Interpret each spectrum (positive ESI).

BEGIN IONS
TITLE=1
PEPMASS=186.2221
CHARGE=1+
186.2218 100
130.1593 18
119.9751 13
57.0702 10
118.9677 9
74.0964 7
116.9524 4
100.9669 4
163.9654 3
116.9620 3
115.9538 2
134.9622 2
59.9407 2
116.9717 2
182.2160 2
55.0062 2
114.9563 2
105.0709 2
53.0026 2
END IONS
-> Composition C12H28N+; not identified further. RT 493 s.

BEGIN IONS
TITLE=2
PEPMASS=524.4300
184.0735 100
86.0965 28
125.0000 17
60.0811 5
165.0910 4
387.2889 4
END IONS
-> Small ions: 86.0965 C5H12N+, 60.0811 C3H10N+. RT 494 s.

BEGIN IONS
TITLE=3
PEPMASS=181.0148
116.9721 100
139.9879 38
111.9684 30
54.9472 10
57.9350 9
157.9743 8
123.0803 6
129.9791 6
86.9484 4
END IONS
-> Likely inorganic or metal-containing ion. RT 494 s.

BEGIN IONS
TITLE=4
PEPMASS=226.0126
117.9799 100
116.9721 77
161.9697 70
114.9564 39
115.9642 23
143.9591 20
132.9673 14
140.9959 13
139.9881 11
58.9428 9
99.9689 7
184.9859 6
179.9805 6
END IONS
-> Likely inorganic or metal-containing ion. RT 495 s.

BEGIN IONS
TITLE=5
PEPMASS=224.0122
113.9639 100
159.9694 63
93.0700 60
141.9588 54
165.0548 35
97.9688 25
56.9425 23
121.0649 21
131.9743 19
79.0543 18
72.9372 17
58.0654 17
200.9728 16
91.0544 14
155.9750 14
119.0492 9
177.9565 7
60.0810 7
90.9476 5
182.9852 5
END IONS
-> Likely inorganic or metal-containing ion. RT 496 s.

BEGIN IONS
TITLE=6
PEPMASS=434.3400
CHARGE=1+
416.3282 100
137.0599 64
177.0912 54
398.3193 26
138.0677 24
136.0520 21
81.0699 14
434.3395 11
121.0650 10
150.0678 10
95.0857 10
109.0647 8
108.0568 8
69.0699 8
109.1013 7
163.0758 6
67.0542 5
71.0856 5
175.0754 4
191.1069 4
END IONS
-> Mass differences fit H2O to 416.3282, 2 H2O to 398.3193. Ranked ion formulas (unconfirmed): C23H49NO4P+ (100% of fragment height); C25H44N3O3+ (93% of fragment height). If right, neutral C23H48NO4P, [M+H]+. Assuming C23H49NO4P+: fragment formulas: 416.3282 C23H47NO3P+, 121.0650 C8H9O+, 109.1013 C8H13+, 109.0647 C7H9O+, 95.0857 C7H11+, 81.0699 C6H9+, 71.0856 C5H11+, 69.0699 C5H9+, 67.0542 C5H7+. RT 496 s.

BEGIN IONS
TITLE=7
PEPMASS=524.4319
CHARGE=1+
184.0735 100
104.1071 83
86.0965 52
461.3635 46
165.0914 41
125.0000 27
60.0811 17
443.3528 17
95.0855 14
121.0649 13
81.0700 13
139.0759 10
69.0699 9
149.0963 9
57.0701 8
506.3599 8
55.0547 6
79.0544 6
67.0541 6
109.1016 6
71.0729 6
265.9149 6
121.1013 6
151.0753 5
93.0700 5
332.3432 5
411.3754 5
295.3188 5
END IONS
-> Small ions: 165.0914 C10H13O2+, 149.0963 C10H13O+, 139.0759 C8H11O2+, 121.1013 C9H13+, 121.0649 C8H9O+, 109.1016 C8H13+, 104.1071 C5H14NO+, 95.0855 C7H11+, 93.0700 C7H9+, 86.0965 C5H12N+, 81.0700 C6H9+, 79.0544 C6H7+, 69.0699 C5H9+, 67.0541 C5H7+, 60.0811 C3H10N+, 57.0701 C4H9+, 55.0547 C4H7+. RT 497 s.

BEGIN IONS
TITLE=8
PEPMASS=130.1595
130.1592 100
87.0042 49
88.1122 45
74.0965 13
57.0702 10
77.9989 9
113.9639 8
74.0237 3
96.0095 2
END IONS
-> Composition C8H20N+; not identified further. Class: Organonitrogen compounds. RT 498 s.
Annotated peaks: 57.0702 = C4H9+ (C4H11N lost); 74.0965 = C4H12N+ (C4H8 lost); 88.1122 = C5H14N+ (C3H6 lost); 130.1592 = C8H20N+ (precursor)

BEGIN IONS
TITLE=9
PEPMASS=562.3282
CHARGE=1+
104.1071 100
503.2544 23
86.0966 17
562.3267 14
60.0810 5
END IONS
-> Tentatively the lipid LPC 18:0 (C26H54NO7P, [M+K]+). RT 499 s.
Annotated peaks: 60.0810 = C3H10N+; 86.0966 = C5H12N+; 104.1071 = C5H14NO+; 503.2544 = C23H45KO7P+ (C3H9N lost); 562.3267 = C26H54KNO7P+ (precursor)

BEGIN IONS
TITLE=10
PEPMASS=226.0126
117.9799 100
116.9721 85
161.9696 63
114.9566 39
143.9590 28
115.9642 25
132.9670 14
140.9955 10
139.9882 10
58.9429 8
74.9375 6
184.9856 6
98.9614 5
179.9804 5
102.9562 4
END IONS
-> Likely inorganic or metal-containing ion. RT 499 s.

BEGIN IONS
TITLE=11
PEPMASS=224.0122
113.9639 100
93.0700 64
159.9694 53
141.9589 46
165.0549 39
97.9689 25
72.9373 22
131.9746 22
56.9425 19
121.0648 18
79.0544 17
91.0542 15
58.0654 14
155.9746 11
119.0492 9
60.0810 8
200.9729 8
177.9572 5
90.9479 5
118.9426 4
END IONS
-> Likely inorganic or metal-containing ion. RT 500 s.

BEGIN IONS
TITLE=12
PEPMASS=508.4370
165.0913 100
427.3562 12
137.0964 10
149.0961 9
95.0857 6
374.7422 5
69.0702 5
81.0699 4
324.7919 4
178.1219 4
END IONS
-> Likely formula C31H54O4 ([M+NH4]+, ion C31H58NO4+). Class: Prenol lipids. RT 500 s.
Annotated peaks: 69.0702 = C5H9+; 81.0699 = C6H9+; 95.0857 = C7H11+; 137.0964 = C9H13O+; 149.0961 = C10H13O+; 165.0913 = C10H13O2+; 178.1219 = C11H16NO+; 427.3562 = C29H47O2+ (C2H11NO2 lost)

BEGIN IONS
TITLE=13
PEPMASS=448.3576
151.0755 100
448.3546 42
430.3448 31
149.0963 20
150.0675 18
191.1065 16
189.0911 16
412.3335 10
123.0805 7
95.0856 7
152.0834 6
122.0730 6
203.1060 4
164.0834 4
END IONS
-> Small ions: 149.0963 C10H13O+, 123.0805 C8H11O+, 95.0856 C7H11+. RT 501 s.

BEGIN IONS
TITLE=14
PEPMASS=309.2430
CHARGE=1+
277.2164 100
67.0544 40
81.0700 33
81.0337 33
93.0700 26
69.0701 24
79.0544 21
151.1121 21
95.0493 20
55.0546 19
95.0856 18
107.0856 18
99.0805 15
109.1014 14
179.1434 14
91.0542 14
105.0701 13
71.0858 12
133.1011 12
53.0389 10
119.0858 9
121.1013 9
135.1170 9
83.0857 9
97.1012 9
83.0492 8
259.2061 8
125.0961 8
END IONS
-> Tentatively the lipid FA 18:3;O methyl ester (C19H32O3, [M+H]+). RT 503 s.
Annotated peaks: 53.0389 = C4H5+; 55.0546 = C4H7+; 67.0544 = C5H7+; 69.0701 = C5H9+; 71.0858 = C5H11+; 79.0544 = C6H7+; 81.0337 = C5H5O+; 81.0700 = C6H9+; 83.0492 = C5H7O+; 83.0857 = C6H11+; 91.0542 = C7H7+; 93.0700 = C7H9+; 95.0493 = C6H7O+; 95.0856 = C7H11+; 97.1012 = C7H13+; 99.0805 = C6H11O+; 105.0701 = C8H9+; 107.0856 = C8H11+; 109.1014 = C8H13+; 119.0858 = C9H11+; 121.1013 = C9H13+; 125.0961 = C8H13O+; 133.1011 = C10H13+; 135.1170 = C10H15+; 151.1121 = C10H15O+; 179.1434 = C12H19O+; 259.2061 = C18H27O+ (CH6O2 lost); 277.2164 = C18H29O2+ (CH4O lost)

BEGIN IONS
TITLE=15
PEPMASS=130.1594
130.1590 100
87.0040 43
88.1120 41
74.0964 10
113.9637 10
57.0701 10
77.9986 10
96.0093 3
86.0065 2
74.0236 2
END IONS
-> Composition C8H20N+; not identified further. RT 506 s.

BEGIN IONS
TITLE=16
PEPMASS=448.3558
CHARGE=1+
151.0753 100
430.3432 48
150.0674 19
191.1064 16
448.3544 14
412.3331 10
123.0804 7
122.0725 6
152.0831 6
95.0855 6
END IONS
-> Small ions: 123.0804 C8H11O+, 95.0855 C7H11+. Ranked ion formulas (unconfirmed): C24H51NO4P+ (98% of fragment height). RT 506 s.

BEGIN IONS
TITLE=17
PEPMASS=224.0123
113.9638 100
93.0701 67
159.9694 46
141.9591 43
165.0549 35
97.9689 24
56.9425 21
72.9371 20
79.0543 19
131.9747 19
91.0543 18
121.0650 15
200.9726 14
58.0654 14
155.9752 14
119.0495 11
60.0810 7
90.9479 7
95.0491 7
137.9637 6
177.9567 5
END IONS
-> Likely inorganic or metal-containing ion. RT 509 s.

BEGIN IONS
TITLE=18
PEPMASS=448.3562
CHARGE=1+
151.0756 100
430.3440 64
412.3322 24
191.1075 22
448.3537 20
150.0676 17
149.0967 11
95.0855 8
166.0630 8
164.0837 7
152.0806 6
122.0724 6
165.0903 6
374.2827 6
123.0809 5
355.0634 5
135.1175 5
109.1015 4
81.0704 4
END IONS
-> Mass differences fit H2O to 430.3440. Small ions: 151.0756 C9H11O2+, 149.0967 C10H13O+, 123.0809 C8H11O+, 95.0855 C7H11+. Ranked ion formulas (unconfirmed): C24H51NO4P+ (79% of fragment height). RT 513 s.

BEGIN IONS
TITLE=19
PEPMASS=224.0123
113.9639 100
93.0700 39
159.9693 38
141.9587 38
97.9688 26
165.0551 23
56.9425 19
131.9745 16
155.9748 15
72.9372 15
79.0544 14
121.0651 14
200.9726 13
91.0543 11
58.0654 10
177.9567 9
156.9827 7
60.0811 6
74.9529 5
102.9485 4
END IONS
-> Likely inorganic or metal-containing ion. RT 515 s.

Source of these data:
Sample origin: Mus musculus
MS platform: Q Exactive
Study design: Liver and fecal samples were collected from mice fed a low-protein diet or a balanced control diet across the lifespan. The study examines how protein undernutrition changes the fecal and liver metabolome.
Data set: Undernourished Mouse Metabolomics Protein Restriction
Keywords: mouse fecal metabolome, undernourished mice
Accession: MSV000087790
